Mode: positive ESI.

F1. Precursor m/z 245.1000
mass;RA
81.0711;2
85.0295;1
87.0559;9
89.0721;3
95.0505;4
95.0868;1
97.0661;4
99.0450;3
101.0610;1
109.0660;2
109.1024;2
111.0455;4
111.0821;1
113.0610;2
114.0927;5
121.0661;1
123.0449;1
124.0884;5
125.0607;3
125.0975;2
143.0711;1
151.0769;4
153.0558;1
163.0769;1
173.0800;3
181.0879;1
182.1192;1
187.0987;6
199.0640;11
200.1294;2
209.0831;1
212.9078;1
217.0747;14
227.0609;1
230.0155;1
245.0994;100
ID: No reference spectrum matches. Formula: undetermined. By mass alone: 87.0559 C3H7N2O+. RT = 1.1 min

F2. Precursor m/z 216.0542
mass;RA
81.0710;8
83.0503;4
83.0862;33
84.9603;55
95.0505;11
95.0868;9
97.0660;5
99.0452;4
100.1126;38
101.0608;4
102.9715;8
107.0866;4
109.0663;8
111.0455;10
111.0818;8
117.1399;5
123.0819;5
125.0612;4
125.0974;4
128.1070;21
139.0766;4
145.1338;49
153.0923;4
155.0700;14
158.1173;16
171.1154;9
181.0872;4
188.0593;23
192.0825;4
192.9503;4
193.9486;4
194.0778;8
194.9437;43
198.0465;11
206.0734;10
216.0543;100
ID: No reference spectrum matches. Formula: undetermined. Losses from the precursor: CO to 188.0593. By mass alone: 83.0862 C6H11+. RT = 1.1 min

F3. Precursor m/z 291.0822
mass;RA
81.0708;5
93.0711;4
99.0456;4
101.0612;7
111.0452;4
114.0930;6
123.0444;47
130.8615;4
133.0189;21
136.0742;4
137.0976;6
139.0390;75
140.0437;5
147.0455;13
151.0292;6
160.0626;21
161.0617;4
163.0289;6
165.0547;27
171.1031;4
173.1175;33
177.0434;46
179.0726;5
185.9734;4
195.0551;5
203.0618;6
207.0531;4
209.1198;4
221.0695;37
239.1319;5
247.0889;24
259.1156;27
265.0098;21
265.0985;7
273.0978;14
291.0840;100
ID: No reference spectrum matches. Formula: undetermined. By mass alone: 139.0390 C7H7O3+. RT = 1.1 min

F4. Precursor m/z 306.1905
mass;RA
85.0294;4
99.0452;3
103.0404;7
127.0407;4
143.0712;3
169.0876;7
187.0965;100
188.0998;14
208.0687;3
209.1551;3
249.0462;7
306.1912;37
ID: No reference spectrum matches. Tentative formulas, best first: C14H28NO6+, score 0.18. RT = 1.1 min

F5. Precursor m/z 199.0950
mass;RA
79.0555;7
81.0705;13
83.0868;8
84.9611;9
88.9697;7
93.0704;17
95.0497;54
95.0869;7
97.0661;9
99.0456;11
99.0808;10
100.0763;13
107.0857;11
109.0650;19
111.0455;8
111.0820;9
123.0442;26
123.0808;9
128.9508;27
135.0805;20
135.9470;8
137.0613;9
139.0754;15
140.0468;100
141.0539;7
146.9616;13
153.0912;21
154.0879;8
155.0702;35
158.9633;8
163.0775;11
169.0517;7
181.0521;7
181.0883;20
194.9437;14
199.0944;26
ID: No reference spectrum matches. Formula: undetermined. By mass alone: 135.0805 C9H11O+, 123.0808 C8H11O+, 123.0442 C7H7O2+, 109.0650 C7H9O+, 107.0857 C8H11+, 99.0808 C6H11O+, 95.0497 C6H7O+, 93.0704 C7H9+. RT = 1.1 min

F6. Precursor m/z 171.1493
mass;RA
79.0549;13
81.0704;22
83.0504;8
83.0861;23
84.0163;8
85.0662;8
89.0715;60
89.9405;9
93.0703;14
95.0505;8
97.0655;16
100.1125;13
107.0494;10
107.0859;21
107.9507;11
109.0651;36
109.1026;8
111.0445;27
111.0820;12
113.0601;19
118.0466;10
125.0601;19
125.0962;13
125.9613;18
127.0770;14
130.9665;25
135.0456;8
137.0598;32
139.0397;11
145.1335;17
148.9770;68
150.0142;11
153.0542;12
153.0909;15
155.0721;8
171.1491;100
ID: Best ion formula, uncertain: C9H19N2O+. The call may need more than this one scan. RT = 1.1 min

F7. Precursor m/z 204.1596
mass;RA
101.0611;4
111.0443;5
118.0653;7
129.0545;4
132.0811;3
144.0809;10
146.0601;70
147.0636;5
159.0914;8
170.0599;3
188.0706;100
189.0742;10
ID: Best ion formula, uncertain: C10H22NO3+. The call may need more than this one scan. Some main peaks are unassigned, so the spectrum may be mixed. RT = 1.2 min

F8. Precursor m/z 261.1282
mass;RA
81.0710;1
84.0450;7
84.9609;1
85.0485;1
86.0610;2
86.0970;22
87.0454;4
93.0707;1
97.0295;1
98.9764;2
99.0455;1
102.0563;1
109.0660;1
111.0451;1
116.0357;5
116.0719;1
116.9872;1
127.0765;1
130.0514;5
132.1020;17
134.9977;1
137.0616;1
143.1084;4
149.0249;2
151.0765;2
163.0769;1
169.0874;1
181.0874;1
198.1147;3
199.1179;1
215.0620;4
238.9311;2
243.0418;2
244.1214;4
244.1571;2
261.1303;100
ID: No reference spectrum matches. Formula: undetermined. By mass alone: 132.1020 C6H14NO2+, 86.0970 C5H12N+, 84.0450 C4H6NO+. RT = 1.2 min

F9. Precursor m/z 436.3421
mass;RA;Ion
89.0607;7;
120.0822;11;
133.0869;8;
143.0352;10;
145.0497;7;C6H9O4+
149.0233;100;C8H5O3+
150.0282;9;
167.0357;25;
225.0084;7;
306.1603;7;
361.9498;6;
417.8930;6;
ID: Best ion formula, uncertain: C26H46NO4+. A better scan would help confirm this. RT = 1.2 min.
Chance of each structure for C26H42O4 [M+NH4]+: Dinonyl phthalate, CCCCCCCCCOC(=O)c1ccccc1C(=O)OCCCCCCCCC (16%) | Octyl decyl phthalate, CCCCCCCCCCOC(=O)c1ccccc1C(=O)OCCCCCCCC (6%) | bis(2-ethylheptyl) benzene-1,2-dicarboxylate, CCCCCC(CC)COC(=O)c1ccccc1C(=O)OCC(CC)CCCCC (3%) | 2-octadecoxycarbonylbenzoic acid, CCCCCCCCCCCCCCCCCCOC(=O)c1ccccc1C(=O)O (3%) | none of these (72%)

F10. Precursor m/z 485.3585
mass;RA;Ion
84.0814;7;C5H10N+ tetrahydropyridinium (piperidine type)
102.0918;100;C5H12NO+
103.0962;5;
123.1173;6;C9H15+
128.1071;7;C7H14NO+
184.1695;32;C11H22NO+
185.1755;5;
202.1075;6;C9H16NO4+
302.1958;14;C15H28NO5+ loss of C11H21NO
385.2771;6;
485.3584;100;C26H49N2O6+ (precursor)
ID: [M+H]+ of C26H48N2O6, probably CC1(C)CC(OC(=O)CCC(=O)OC2CC(C)(C)N(CCO)C(C)(C)C2)CC(C)(C)N1CCO. Likely class: Piperidines. RT = 1.2 min.
Chance of each structure for C26H48N2O6 [M+H]+: CC1(C)CC(OC(=O)CCC(=O)OC2CC(C)(C)N(CCO)C(C)(C)C2)CC(C)(C)N1CCO (71%) | CCON1C(C)(C)CC(OC(=O)CCC(=O)OC2CC(C)(C)N(OCC)C(C)(C)C2)CC1(C)C (4%) | none of these (25%)

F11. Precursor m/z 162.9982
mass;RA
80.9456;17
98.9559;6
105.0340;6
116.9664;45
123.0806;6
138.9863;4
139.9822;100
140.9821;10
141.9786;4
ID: Reads as inorganic or metal-containing ion. RT = 1.2 min

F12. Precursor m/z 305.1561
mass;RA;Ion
77.9913;1;
81.0709;3;C6H9+
85.0296;3;
91.0556;1;
93.0708;1;C7H9+
97.0054;32;
99.0452;3;
101.0607;2;C5H9O2+
103.0405;6;
109.0661;2;
111.0209;25;
116.0716;2;
127.0391;10;C6H7O3+ loss of C6H19NaO4
135.0816;2;
139.0764;2;C8H11O2+ loss of C4H15NaO5
149.0971;2;C10H13O+ loss of C2H13NaO6
167.0717;2;
177.0459;9;
187.0995;6;
191.0846;2;
195.0540;2;
195.0786;15;
208.0699;2;
209.0963;8;
260.1520;2;
261.0674;5;
273.0943;18;
274.1050;2;
305.1569;100;C12H26NaO7+ (precursor)
ID: Tentatively Hexaethylene glycol, OCCOCCOCCOCCOCCOCCO (C12H26O7, [M+Na]+). This ion alone may not settle the call. RT = 1.2 min

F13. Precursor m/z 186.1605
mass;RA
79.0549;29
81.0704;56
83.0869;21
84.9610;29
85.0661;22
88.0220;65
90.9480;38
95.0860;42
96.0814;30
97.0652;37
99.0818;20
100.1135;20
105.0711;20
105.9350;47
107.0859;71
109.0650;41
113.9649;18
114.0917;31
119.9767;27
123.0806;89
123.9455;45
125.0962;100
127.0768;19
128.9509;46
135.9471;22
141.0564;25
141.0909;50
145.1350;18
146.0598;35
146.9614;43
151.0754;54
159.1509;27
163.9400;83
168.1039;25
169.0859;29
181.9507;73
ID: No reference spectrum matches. Formula: undetermined. Losses from the precursor: HCN to 159.1509. By mass alone: 125.0962 C8H13O+, 114.0917 C6H12NO+, 97.0652 C6H9O+, 96.0814 C6H10N+, 95.0860 C7H11+, 81.0704 C6H9+. RT = 1.2 min

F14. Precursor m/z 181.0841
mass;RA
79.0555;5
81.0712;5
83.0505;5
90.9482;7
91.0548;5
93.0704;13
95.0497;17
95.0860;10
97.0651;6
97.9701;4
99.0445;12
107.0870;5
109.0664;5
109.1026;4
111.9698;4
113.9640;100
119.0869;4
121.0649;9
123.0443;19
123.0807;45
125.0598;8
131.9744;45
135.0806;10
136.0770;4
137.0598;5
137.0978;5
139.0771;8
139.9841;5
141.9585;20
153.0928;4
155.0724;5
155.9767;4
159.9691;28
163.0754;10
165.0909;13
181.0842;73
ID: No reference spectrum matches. Formula: undetermined. By mass alone: 125.0598 C7H9O2+, 123.0443 C7H7O2+, 121.0649 C8H9O+, 99.0445 C5H7O2+, 97.0651 C6H9O+, 95.0860 C7H11+. RT = 1.2 min

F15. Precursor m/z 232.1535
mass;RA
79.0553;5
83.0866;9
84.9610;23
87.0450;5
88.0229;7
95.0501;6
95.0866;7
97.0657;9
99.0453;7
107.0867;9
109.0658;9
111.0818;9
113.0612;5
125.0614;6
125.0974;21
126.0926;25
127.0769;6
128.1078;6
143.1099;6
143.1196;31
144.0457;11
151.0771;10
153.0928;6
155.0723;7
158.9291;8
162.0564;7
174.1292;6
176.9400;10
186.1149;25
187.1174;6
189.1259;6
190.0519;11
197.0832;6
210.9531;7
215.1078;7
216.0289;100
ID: Best ion formula, uncertain: C11H22NO4+. The call may need more than this one scan. Some main peaks are unassigned, so the spectrum may be mixed. RT = 1.3 min

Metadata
Organism or sample type: Homo sapiens
Instrument: Q Exactive
Study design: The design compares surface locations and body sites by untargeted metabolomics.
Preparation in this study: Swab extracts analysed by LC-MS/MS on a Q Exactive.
Area: left
Material: skin swab
Study: MS Human habitat Group 3
Repository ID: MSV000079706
